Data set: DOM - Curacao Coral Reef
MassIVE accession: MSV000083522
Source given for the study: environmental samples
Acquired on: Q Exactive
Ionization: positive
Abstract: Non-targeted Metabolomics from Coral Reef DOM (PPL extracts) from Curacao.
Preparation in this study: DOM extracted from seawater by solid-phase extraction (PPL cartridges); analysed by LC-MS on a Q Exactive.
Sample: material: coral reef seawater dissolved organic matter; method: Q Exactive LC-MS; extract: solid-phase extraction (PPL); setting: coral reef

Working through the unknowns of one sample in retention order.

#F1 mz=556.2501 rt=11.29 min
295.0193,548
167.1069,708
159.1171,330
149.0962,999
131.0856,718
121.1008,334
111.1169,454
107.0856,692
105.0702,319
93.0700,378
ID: Ranked ion formulas (unconfirmed): C27H43NO7PS+, score 0.14; C21H44NNaO12P+, score 0.09. Low-mass fragments fit 167.1069 C10H15O2+, 159.1171 C12H15+, 149.0962 C10H13O+, 131.0856 C10H11+, 121.1008 C9H13+, 111.1169 C8H15+, 107.0856 C8H11+, 105.0702 C8H9+, 93.0700 C7H9+.

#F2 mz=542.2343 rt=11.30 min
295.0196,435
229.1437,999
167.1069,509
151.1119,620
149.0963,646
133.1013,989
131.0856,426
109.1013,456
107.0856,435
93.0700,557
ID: Ranked ion formulas (unconfirmed): C26H41NO7PS+, score 0.13. Low-mass fragments fit 167.1069 C10H15O2+, 151.1119 C10H15O+, 149.0963 C10H13O+, 133.1013 C10H13+, 131.0856 C10H11+, 109.1013 C8H13+, 107.0856 C8H11+, 93.0700 C7H9+.

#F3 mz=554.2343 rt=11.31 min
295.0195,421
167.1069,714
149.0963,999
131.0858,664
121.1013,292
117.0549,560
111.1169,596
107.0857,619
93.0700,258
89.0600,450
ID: Low-mass fragments fit 167.1069 C10H15O2+, 149.0963 C10H13O+, 131.0858 C10H11+, 121.1013 C9H13+, 117.0549 C5H9O3+, 111.1169 C8H15+, 107.0857 C8H11+, 93.0700 C7H9+, 89.0600 C4H9O2+.

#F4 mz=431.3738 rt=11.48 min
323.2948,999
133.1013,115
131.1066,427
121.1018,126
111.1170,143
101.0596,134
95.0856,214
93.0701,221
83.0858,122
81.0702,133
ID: Ranked ion formulas (unconfirmed): C25H51O5+, score 0.63. The first would be C25H50O5 as [M+H]+. If C25H51O5+: fragments: 133.1013 C10H13+, 131.1066 C7H15O2+, 121.1018 C9H13+, 111.1170 C8H15+, 101.0596 C5H9O2+, 95.0856 C7H11+, 93.0701 C7H9+, 83.0858 C6H11+, 81.0702 C6H9+.

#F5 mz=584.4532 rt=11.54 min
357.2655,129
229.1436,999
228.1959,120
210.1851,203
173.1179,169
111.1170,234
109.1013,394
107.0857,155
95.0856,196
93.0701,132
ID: Tentative composition C33H62NO7+. Estimated probability 0.56.
Fragment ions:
  m/z 229.1436 C12H21O4+
  m/z 228.1959 C13H26NO2+
  m/z 210.1851 C13H24NO+
  m/z 173.1179 C9H17O3+
  m/z 111.1170 C8H15+
  m/z 109.1013 C8H13+
  m/z 107.0857 C8H11+
  m/z 95.0856 C7H11+
  m/z 93.0701 C7H9+

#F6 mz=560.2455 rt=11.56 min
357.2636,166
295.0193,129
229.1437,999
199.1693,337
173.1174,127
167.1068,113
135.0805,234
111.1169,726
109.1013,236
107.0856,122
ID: Ranked ion formulas (unconfirmed): C24H38N3O12+, score 0.82. The first would be C24H37N3O12 as [M+H]+. If C24H38N3O12+: main product ions: 295.0193 C11H7N2O8+, 229.1437 C12H21O4+, 199.1693 C12H23O2+, 173.1174 C9H17O3+, 167.1068 C10H15O2+, 135.0805 C9H11O+, 111.1169 C8H15+, 109.1013 C8H13+, 107.0856 C8H11+.

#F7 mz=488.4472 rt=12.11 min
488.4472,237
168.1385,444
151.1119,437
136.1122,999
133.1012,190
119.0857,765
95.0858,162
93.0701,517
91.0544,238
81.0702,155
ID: Tentative composition C32H58NO2+. Estimated probability 0.69.
Fragment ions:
  m/z 488.4472 C32H58NO2+ precursor
  m/z 168.1385 C10H18NO+
  m/z 151.1119 C10H15O+
  m/z 136.1122 C9H14N+
  m/z 133.1012 C10H13+
  m/z 119.0857 C9H11+
  m/z 95.0858 C7H11+
  m/z 93.0701 C7H9+
  m/z 91.0544 C7H7+
  m/z 81.0702 C6H9+

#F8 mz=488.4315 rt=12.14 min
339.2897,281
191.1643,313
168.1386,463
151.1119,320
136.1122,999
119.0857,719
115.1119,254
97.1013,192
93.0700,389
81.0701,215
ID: The ion is C28H58NO5+. Likely class: Fatty Acyls. A better scan would help confirm this. Estimated probability 0.94.
Fragment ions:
  m/z 191.1643 C10H23O3+
  m/z 168.1386 C10H18NO+
  m/z 151.1119 C10H15O+
  m/z 119.0857 C9H11+
  m/z 115.1119 C7H15O+
  m/z 97.1013 C7H13+
  m/z 93.0700 C7H9+
  m/z 81.0701 C6H9+

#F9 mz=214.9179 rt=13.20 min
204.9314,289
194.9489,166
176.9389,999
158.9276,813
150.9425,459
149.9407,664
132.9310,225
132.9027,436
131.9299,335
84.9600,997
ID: Likely inorganic or metal-containing ion. Estimated probability 0.80.
